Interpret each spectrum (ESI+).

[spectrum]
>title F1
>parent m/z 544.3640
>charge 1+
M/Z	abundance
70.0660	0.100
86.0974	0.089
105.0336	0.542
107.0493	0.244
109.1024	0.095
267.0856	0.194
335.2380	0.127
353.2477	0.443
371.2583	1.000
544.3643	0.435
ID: Tentative composition C30H51NNaO6+. The call may need more than this one scan. Elutes at 222 s.
Assigned peaks: 544.3643: C30H51NNaO6+ (precursor); 353.2477: C22H34NaO2+; 109.1024: C8H13+; 107.0493: C7H7O+; 105.0336: C7H5O+; 86.0974: C5H12N+; 70.0660: C4H8N+
Possible structures for C30H51NO6 [M+Na]+ (probability): Leucocholic acid, CC(C)CC(NC(=O)CCC(C)C1CCC2C3C(O)CC4CC(O)CCC4(C)C3CC(O)C12C)C(=O)O, p=0.12; CCC(C)C(NC(=O)CCC(C)C1C(O)CC2C3C(O)CC4CC(O)CCC4(C)C3CCC21C)C(=O)O (in silico), p=0.03; something else, p=0.85

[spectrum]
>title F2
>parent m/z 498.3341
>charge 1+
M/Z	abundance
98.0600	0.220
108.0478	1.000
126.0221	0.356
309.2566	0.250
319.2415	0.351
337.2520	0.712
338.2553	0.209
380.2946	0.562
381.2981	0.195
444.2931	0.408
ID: No confident formula. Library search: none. Elutes at 228 s.

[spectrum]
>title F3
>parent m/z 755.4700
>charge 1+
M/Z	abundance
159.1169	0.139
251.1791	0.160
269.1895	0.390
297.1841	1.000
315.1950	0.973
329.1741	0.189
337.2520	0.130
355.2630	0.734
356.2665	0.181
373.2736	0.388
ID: Fragments with one fitting formula: 159.1169 C12H15+. No confident formula. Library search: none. Elutes at 243 s.

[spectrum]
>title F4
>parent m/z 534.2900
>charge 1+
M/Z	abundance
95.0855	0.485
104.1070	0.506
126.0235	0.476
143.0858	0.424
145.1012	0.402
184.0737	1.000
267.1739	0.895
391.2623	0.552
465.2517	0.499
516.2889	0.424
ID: Fragments with one fitting formula: 145.1012 C11H13+, 143.0858 C11H11+, 104.1070 C5H14NO+, 95.0855 C7H11+. Possible markers: 104.1070 (choline). No confident formula. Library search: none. Elutes at 253 s.

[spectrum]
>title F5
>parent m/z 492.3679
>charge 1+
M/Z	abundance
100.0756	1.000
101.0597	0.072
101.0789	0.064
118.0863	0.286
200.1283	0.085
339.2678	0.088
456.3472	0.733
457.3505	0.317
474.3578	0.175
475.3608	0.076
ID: Likely Val-DCA, CC(C)C(NC(=O)CCC(C)C1CCC2C3CCC4CC(O)CCC4(C)C3CC(O)C12C)C(=O)O or a close isomer (C29H49NO5, [M+H]+). Elutes at 284 s.
Assigned peaks: 474.3578: C29H48NO4+ loss of H2O; 456.3472: C29H46NO3+ loss of 2 H2O; 200.1283: C10H18NO3+; 118.0863: C5H12NO2+; 101.0597: C5H9O2+; 100.0756: C5H10NO+

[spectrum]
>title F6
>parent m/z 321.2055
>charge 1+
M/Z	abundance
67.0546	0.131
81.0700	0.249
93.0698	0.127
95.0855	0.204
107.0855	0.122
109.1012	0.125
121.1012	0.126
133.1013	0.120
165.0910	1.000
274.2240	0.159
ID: Tentatively 5'-Carboxy-alpha-chromanol, Cc1c(C)c2c(c(C)c1O)CCC(C)(CCCC(C)C(=O)O)O2 (C19H28O4, [M+H]+). Elutes at 296 s.
Assigned peaks: 165.0910: C10H13O2+; 133.1013: C10H13+; 121.1012: C9H13+; 109.1012: C8H13+; 107.0855: C8H11+; 95.0855: C7H11+; 93.0698: C7H9+; 81.0700: C6H9+; 67.0546: C5H7+
Possible structures for C19H28O4 [M+H]+ (probability): 5'-Carboxy-alpha-chromanol, Cc1c(C)c2c(c(C)c1O)CCC(C)(CCCC(C)C(=O)O)O2, p=0.55; Cc1c(C)c2c(c(C)c1O)CCC(C)(CCC(=O)OC(C)C)O2, p=0.10; something else, p=0.35

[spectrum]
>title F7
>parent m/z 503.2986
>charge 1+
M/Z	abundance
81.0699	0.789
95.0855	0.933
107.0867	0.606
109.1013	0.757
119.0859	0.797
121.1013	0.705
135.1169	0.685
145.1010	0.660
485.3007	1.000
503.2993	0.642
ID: Fragments with one fitting formula: 145.1010 C11H13+, 135.1169 C10H15+, 121.1013 C9H13+, 119.0859 C9H11+, 109.1013 C8H13+, 107.0867 C8H11+, 95.0855 C7H11+, 81.0699 C6H9+. No confident formula. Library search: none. Elutes at 298 s.

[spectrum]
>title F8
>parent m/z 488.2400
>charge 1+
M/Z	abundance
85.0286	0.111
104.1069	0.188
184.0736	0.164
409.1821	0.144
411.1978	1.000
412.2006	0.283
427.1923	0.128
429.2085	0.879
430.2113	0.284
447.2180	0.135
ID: Fragments with one fitting formula: 104.1069 C5H14NO+, 85.0286 C4H5O2+. Possible markers: 104.1069 (choline). Candidate ion formulas, none certain: C30H34NO5+ (score 0.08, explains 94%). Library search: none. Elutes at 300 s.

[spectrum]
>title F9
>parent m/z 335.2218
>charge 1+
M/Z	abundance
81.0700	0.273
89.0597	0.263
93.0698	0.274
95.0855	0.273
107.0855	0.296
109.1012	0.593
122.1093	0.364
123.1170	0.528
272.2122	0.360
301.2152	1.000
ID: C20H31O4+; most likely C20H30O4 as [M+H]+. No structure assigned. Elutes at 317 s.
Assigned peaks: 123.1170: C9H15+; 109.1012: C8H13+; 107.0855: C8H11+; 95.0855: C7H11+; 93.0698: C7H9+; 81.0700: C6H9+
Possible structures for C20H30O4 [M+H]+ (probability): 9,13-Epidioxy-8(14)-abieten-18-oic acid, CC(C)C12C=C3CCC4C(C)(C(=O)O)CCCC4(C)C3(CC1)OO2, p=0.12; CC(C)(OO)C1=CC2=CCC3C(C)(C(=O)O)CCCC3(C)C2CC1, p=0.05; CC(C)C1=CC23CCC4C(C)(C(=O)O)CCCC4(C)C2CC1OO3, p=0.04; something else, p=0.79

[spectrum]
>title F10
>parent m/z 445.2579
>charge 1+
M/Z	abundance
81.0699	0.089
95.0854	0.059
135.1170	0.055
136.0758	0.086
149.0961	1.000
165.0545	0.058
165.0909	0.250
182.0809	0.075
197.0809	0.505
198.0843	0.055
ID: Tentative composition C26H37O6+. Elutes at 328 s.
Assigned peaks: 197.0809: C10H13O4+; 165.0909: C10H13O2+; 165.0545: C9H9O3+; 149.0961: C10H13O+; 135.1170: C10H15+; 95.0854: C7H11+; 81.0699: C6H9+

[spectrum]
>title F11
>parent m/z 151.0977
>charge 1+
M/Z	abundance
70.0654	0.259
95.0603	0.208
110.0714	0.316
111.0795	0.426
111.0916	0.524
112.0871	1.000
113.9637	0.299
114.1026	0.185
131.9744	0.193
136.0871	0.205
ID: Tentative composition C7H11N4+. Elutes at 336 s.
Assigned peaks: 112.0871: C5H10N3+ loss of C2HN; 111.0916: C6H11N2+ loss of CN2; 110.0714: C5H8N3+ loss of C2H3N; 95.0603: C5H7N2+ loss of C2H4N2; 70.0654: C4H8N+ loss of C3H3N3

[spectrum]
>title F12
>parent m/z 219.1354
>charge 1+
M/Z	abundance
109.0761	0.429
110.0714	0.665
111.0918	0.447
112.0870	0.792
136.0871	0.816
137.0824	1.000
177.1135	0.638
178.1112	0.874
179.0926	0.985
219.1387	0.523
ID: Possibly a dimer of the ion at 110.0714. Fragments with one fitting formula: 111.0918 C6H11N2+. No confident formula. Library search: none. Elutes at 355 s.

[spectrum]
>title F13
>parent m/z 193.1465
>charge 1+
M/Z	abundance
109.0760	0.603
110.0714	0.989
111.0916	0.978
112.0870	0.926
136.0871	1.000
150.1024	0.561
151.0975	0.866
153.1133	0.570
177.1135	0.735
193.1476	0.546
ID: Fragments with one fitting formula: 111.0916 C6H11N2+, 109.0760 C6H9N2+. No confident formula. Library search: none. Elutes at 389 s.

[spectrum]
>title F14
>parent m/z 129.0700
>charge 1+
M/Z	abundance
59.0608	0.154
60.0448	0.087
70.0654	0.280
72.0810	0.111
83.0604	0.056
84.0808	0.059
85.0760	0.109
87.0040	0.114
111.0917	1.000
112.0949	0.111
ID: No confident formula. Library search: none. Elutes at 414 s.

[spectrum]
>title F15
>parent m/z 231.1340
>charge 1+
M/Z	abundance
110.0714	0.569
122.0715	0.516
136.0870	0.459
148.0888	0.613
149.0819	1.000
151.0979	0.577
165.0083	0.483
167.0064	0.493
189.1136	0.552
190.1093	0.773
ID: No confident formula. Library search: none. Elutes at 429 s.

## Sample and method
Organism or sample type: Mus musculus
Mass spectrometer: Q Exactive
Sample: material: feces; treatment: intermittent hypoxia and hypercapnia; method: RPLC positive mode Q Exactive; genotype: Ldlr knockout; time: age 14 weeks; medium: high-fat diet; health: obstructive sleep apnea model
Title: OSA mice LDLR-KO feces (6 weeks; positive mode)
